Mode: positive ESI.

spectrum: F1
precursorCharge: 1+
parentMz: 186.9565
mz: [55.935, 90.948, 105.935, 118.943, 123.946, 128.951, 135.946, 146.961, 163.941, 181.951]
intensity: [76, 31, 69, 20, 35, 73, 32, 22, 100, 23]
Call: Reads as inorganic or metal-containing ion. Estimated probability 0.80. RT 399 s.

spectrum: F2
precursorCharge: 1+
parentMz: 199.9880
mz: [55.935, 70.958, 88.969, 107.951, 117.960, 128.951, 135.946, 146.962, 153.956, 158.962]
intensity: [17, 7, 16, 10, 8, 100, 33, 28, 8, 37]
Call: Reads as inorganic or metal-containing ion. Estimated probability 0.80. RT 383 s.

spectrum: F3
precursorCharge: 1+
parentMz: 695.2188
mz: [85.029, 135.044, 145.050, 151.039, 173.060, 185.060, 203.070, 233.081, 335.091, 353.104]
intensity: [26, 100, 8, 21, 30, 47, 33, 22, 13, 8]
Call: Tentatively OCC1OC(OC2C(O)C(CO)OC(Oc3cc4c(cc3C3OCC5C(c6ccc7c(c6)OCO7)OCC35)OCO4)C2O)C(O)C(O)C1O or a related isomer (C32H38O17, [M+H]+). Likely class: Lignan glycosides. Estimated probability 0.52. RT 405 s.
Peak assignments: 85.029: C4H5O2+; 135.044: C8H7O2+; 145.050: C6H9O4+; 151.039: C8H7O3+; 173.060: C11H9O2+; 185.060: C12H9O2+; 203.070: C12H11O3+; 233.081: C13H13O4+; 335.091: C20H15O5+
Possible structures for C32H38O17 [M+H]+ (probability): Neocuscutoside C, OCC1OC(OCC2OC(Oc3cc4c(cc3C3OCC5C(c6ccc7c(c6)OCO7)OCC35)OCO4)C(O)C(O)C2O)C(O)C(O)C1O: 0.20; Sesaminol glucosyl-(1->2)-glucoside, OCC1OC(OC2C(Oc3cc4c(cc3C3OCC5C(c6ccc7c(c6)OCO7)OCC35)OCO4)OC(CO)C(O)C2O)C(O)C(O)C1O: 0.16; OCC1OC(OC2C(CO)OC(Oc3cc4c(cc3C3OCC5C(c6ccc7c(c6)OCO7)OCC35)OCO4)C(O)C2O)C(O)C(O)C1O: 0.07; OCC1OC(OC2C(O)C(CO)OC(Oc3cc4c(cc3C3OCC5C(c6ccc7c(c6)OCO7)OCC35)OCO4)C2O)C(O)C(O)C1O: 0.04; not listed: 0.53

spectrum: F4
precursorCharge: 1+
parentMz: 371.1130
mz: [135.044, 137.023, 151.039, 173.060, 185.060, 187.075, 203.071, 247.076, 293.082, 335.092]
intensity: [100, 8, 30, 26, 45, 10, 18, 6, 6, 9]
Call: Tentatively Oc1c(C2OCC3C(c4ccc5c(c4)OCO5)OCC23)ccc2c1OCO2 or a related isomer (C20H18O7, [M+H]+). Likely class: Furanoid lignans. Estimated probability 0.51. RT 416 s.
Peak assignments: 135.044: C8H7O2+; 137.023: C7H5O3+; 151.039: C8H7O3+; 173.060: C11H9O2+; 185.060: C12H9O2+; 187.075: C12H11O2+; 203.071: C12H11O3+; 247.076: C17H11O2+; 293.082: C18H13O4+ (loss of C2H6O3); 335.092: C20H15O5+ (loss of 2 H2O)
Possible structures for C20H18O7 [M+H]+ (probability): sesamolin, c1cc2c(cc1OC1OCC3C(c4ccc5c(c4)OCO5)OCC13)OCO2: 0.30; Episesaminol, Oc1cc2c(cc1C1OCC3C(c4ccc5c(c4)OCO5)OCC13)OCO2: 0.30; Oc1cc(C2OCC3C(c4ccc5c(c4)OCO5)OCC23)cc2c1OCO2: 0.05; Oc1c(C2OCC3C(c4ccc5c(c4)OCO5)OCC23)ccc2c1OCO2: 0.05; c1cc2c(cc1C1OCC3C(COC3c3ccc4c(c3)OCO4)O1)OCO2: 0.05; not listed: 0.25

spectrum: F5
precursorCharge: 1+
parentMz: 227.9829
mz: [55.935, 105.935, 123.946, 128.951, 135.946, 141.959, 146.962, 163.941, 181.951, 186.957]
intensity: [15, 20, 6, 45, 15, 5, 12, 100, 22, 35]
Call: Reads as inorganic or metal-containing ion. Estimated probability 0.80. RT 416 s.

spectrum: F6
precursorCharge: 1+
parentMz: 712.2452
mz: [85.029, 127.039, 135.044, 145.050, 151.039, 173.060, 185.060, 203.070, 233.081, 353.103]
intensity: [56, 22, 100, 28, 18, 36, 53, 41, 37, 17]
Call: Tentatively OCC1OC(OC2C(O)C(CO)OC(Oc3cc4c(cc3C3OCC5C(c6ccc7c(c6)OCO7)OCC35)OCO4)C2O)C(O)C(O)C1O or a related isomer (C32H38O17, [M+NH4]+). Estimated probability 0.52. RT 407 s.
Peak assignments: 85.029: C4H5O2+; 127.039: C6H7O3+; 135.044: C8H7O2+; 145.050: C6H9O4+; 151.039: C8H7O3+; 173.060: C11H9O2+; 185.060: C12H9O2+; 203.070: C12H11O3+; 233.081: C13H13O4+; 353.103: C20H17O6+
Possible structures for C32H38O17 [M+NH4]+ (probability): Sesaminol glucosyl-(1->2)-glucoside, OCC1OC(OC2C(Oc3cc4c(cc3C3OCC5C(c6ccc7c(c6)OCO7)OCC35)OCO4)OC(CO)C(O)C2O)C(O)C(O)C1O: 0.15; OCC1OC(OC2C(CO)OC(Oc3cc4c(cc3C3OCC5C(c6ccc7c(c6)OCO7)OCC35)OCO4)C(O)C2O)C(O)C(O)C1O: 0.14; OCC1OC(OC2C(O)C(CO)OC(Oc3cc4c(cc3C3OCC5C(c6ccc7c(c6)OCO7)OCC35)OCO4)C2O)C(O)C(O)C1O: 0.11; Neocuscutoside C, OCC1OC(OCC2OC(Oc3cc4c(cc3C3OCC5C(c6ccc7c(c6)OCO7)OCC35)OCO4)C(O)C(O)C2O)C(O)C(O)C1O: 0.05; not listed: 0.55

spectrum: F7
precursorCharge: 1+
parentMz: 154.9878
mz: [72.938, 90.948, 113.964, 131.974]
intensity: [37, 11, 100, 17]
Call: Reads as inorganic or metal-containing ion. Estimated probability 0.80. RT 445 s.

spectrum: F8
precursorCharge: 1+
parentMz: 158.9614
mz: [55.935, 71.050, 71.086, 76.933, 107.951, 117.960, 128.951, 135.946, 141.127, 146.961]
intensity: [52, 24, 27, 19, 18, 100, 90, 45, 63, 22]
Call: Reads as inorganic or metal-containing ion. Estimated probability 0.80. RT 408 s.

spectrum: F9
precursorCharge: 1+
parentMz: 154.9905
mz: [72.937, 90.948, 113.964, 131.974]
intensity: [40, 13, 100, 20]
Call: Reads as inorganic or metal-containing ion. Estimated probability 0.80. RT 390 s.

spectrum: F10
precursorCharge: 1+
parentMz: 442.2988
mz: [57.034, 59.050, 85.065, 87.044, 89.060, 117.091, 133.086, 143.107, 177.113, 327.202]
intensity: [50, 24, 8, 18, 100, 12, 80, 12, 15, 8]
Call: Fragments with one fitting formula: 143.107 C8H15O2+, 133.086 C6H13O3+, 117.091 C6H13O2+, 89.060 C4H9O2+, 87.044 C4H7O2+, 85.065 C5H9O+, 59.050 C3H7O+. RT 381 s.

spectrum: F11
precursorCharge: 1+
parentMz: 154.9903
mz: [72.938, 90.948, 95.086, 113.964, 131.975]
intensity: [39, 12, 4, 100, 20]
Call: Reads as inorganic or metal-containing ion. Estimated probability 0.80. RT 426 s.

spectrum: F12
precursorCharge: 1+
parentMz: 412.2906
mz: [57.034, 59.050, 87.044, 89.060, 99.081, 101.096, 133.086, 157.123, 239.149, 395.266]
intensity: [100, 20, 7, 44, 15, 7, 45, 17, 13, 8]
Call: Tentative composition C19H42NO8+. Another ion of the same compound would help confirm this. Estimated probability 0.88. RT 408 s.
Peak assignments: 57.034: C3H5O+; 59.050: C3H7O+; 87.044: C4H7O2+; 89.060: C4H9O2+; 99.081: C6H11O+; 101.096: C6H13O+; 133.086: C6H13O3+; 157.123: C9H17O2+; 239.149: C10H23O6+; 395.266: C19H39O8+ (loss of NH3)

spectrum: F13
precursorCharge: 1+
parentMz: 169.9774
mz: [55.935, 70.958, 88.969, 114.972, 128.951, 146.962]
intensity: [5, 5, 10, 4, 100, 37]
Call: Reads as inorganic or metal-containing ion. Estimated probability 0.80. RT 424 s.

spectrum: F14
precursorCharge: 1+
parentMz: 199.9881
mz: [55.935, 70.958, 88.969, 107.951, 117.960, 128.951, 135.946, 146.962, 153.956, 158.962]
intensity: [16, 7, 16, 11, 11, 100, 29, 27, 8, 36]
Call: Reads as inorganic or metal-containing ion. Estimated probability 0.80. RT 419 s.

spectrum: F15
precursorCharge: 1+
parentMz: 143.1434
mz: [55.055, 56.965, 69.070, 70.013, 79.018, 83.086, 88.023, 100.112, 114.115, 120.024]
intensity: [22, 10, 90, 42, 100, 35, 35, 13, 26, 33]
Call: Ion C9H19O+, likely [M+H]+ of C9H18O; structure open. Much of the strong signal is not assigned to this ion. RT 391 s.

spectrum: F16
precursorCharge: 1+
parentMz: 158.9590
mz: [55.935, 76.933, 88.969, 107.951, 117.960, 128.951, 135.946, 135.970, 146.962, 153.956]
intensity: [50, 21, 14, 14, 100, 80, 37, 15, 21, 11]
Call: Reads as inorganic or metal-containing ion. Estimated probability 0.80. RT 445 s.

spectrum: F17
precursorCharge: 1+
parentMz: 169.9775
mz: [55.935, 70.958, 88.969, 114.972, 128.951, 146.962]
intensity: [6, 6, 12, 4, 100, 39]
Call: Reads as inorganic or metal-containing ion. Estimated probability 0.80. RT 397 s.

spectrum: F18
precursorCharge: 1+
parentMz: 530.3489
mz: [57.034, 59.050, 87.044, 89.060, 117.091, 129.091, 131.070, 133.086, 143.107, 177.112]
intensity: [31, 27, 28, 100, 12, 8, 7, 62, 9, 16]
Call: Fragments with one fitting formula: 143.107 C8H15O2+, 133.086 C6H13O3+, 131.070 C6H11O3+, 129.091 C7H13O2+, 117.091 C6H13O2+, 89.060 C4H9O2+, 87.044 C4H7O2+, 59.050 C3H7O+, 57.034 C3H5O+. RT 401 s.

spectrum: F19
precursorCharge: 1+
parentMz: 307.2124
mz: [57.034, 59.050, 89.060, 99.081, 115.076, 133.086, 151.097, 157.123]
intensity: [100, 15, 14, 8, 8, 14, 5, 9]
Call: Ion C15H31O6+, likely [M+H]+ of C15H30O6; structure open. Estimated probability 0.78. RT 379 s.
Peak assignments: 57.034: C3H5O+; 59.050: C3H7O+; 89.060: C4H9O2+; 99.081: C6H11O+; 115.076: C6H11O2+; 133.086: C6H13O3+; 151.097: C6H15O4+; 157.123: C9H17O2+

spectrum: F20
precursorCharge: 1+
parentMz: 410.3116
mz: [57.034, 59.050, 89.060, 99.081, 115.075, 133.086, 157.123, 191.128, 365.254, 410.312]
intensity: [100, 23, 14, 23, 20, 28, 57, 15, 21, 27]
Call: Losses from the precursor: C2H7N to 365.254. Tentative formulas, best first: C20H44NO7+ (88% of fragment height). Under C20H44NO7+: peaks explained: 365.254 C18H37O7+, 191.128 C9H19O4+, 157.123 C9H17O2+, 133.086 C6H13O3+, 115.075 C6H11O2+, 99.081 C6H11O+, 89.060 C4H9O2+, 59.050 C3H7O+, 57.034 C3H5O+. RT 434 s.

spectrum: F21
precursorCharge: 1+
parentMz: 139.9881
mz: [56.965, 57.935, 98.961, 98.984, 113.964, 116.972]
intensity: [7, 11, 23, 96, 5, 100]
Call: Reads as inorganic or metal-containing ion. Estimated probability 0.80. RT 404 s.

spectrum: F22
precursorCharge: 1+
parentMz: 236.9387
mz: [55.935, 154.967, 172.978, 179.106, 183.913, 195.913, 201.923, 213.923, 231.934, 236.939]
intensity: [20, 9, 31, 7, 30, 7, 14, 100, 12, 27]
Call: Reads as inorganic or metal-containing ion. Estimated probability 0.80. RT 423 s.

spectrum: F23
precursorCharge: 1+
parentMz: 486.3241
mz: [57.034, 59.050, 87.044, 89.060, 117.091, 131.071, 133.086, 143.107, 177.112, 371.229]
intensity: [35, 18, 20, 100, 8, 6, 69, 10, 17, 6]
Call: Fragments with one fitting formula: 143.107 C8H15O2+, 133.086 C6H13O3+, 131.071 C6H11O3+, 117.091 C6H13O2+, 89.060 C4H9O2+, 87.044 C4H7O2+, 59.050 C3H7O+, 57.034 C3H5O+. RT 392 s.

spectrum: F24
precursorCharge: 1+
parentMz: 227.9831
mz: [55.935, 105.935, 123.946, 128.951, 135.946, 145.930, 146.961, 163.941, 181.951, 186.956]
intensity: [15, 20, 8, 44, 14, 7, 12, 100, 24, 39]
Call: Reads as inorganic or metal-containing ion. Estimated probability 0.80. RT 442 s.

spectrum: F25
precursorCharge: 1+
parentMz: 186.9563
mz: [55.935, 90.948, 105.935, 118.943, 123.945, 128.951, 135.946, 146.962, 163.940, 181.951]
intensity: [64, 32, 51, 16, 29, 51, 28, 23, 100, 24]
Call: Reads as inorganic or metal-containing ion. Estimated probability 0.80. RT 438 s.

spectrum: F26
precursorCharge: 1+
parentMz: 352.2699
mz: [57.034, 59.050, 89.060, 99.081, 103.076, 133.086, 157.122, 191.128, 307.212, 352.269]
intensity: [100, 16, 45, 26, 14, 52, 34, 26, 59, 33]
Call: Tentative composition C17H38NO6+. Estimated probability 0.86. RT 378 s.
Peak assignments: 57.034: C3H5O+; 59.050: C3H7O+; 89.060: C4H9O2+; 99.081: C6H11O+; 103.076: C5H11O2+; 133.086: C6H13O3+; 157.122: C9H17O2+; 191.128: C9H19O4+; 307.212: C15H31O6+ (loss of C2H7N); 352.269: C17H38NO6+ (precursor)

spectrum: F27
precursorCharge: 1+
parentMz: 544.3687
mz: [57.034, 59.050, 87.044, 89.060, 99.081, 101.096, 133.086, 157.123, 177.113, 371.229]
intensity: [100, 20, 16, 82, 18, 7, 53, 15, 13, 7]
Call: Fragments with one fitting formula: 157.123 C9H17O2+, 133.086 C6H13O3+, 101.096 C6H13O+, 99.081 C6H11O+, 89.060 C4H9O2+, 87.044 C4H7O2+, 59.050 C3H7O+, 57.034 C3H5O+. Tentative formulas, best first: C25H54NO11+ (89% of fragment height). RT 435 s.

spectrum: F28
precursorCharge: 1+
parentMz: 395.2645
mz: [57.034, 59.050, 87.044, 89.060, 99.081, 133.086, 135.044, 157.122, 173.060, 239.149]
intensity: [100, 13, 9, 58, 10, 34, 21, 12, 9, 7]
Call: Ion C19H39O8+, likely [M+H]+ of C19H38O8; structure open. Estimated probability 0.89. RT 407 s.
Peak assignments: 57.034: C3H5O+; 59.050: C3H7O+; 87.044: C4H7O2+; 89.060: C4H9O2+; 99.081: C6H11O+; 133.086: C6H13O3+; 135.044: C8H7O2+; 157.122: C9H17O2+; 173.060: C11H9O2+; 239.149: C10H23O6+

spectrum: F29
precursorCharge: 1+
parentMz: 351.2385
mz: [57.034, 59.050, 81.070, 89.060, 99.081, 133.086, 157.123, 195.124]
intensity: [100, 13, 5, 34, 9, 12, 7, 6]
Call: Tentative composition C17H35O7+. Another ion of the same compound would help confirm this. Estimated probability 0.89. RT 395 s.
Peak assignments: 57.034: C3H5O+; 59.050: C3H7O+; 81.070: C6H9+; 89.060: C4H9O2+; 99.081: C6H11O+; 133.086: C6H13O3+; 157.123: C9H17O2+; 195.124: C8H19O5+

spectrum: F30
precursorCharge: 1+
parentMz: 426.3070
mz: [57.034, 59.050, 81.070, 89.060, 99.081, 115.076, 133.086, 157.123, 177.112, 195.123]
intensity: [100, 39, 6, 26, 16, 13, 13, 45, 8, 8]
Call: Ion C20H44NO8+, likely [M+NH4]+ of C20H40O8; structure open. Estimated probability 0.89. RT 444 s.
Peak assignments: 57.034: C3H5O+; 59.050: C3H7O+; 81.070: C6H9+; 89.060: C4H9O2+; 99.081: C6H11O+; 115.076: C6H11O2+; 133.086: C6H13O3+; 157.123: C9H17O2+; 177.112: C8H17O4+; 195.123: C8H19O5+
Possible structures for C20H40O8 [M+NH4]+ (probability): C=CCOCC(C)OCC(C)OCC(C)OCCOCCOCCOCCO (in silico): 0.18; not listed: 0.82

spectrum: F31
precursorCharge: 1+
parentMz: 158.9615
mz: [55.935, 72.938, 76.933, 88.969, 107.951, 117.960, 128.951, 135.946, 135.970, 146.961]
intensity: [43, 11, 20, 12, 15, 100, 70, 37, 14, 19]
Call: Reads as inorganic or metal-containing ion. Estimated probability 0.80. RT 441 s.

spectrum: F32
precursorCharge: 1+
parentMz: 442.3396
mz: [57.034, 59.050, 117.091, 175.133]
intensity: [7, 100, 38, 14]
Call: [M+NH4]+ of C21H44O8, probably PPG (7), CC(O)COC(C)COC(C)COC(C)COC(C)COC(C)COC(C)CO. Estimated probability 0.86. RT 446 s.
Peak assignments: 57.034: C3H5O+; 59.050: C3H7O+; 117.091: C6H13O2+; 175.133: C9H19O3+
Possible structures for C21H44O8 [M+NH4]+ (probability): PPG (7), CC(O)COC(C)COC(C)COC(C)COC(C)COC(C)COC(C)CO: 0.86; CC(O)COCC(C)OCC(C)OCC(C)OCC(C)OCC(C)OCC(C)O: 0.03; not listed: 0.11

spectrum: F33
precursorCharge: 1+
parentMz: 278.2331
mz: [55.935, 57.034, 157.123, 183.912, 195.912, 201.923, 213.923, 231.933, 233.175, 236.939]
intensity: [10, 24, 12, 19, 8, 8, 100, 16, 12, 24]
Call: Losses from the precursor: C2H7N to 233.175. Fragments with one fitting formula: 57.034 C3H5O+. RT 387 s.

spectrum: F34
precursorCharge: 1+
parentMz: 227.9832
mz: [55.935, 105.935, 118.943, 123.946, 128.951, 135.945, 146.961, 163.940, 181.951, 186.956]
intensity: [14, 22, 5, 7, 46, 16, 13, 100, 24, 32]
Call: Reads as inorganic or metal-containing ion. Estimated probability 0.80. RT 377 s.

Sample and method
Acquired on: Q Exactive
Method: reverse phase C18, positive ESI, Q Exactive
Material: Buns
Extract: methanol-water 1:1
Dataset: Burger ingredients common human diet
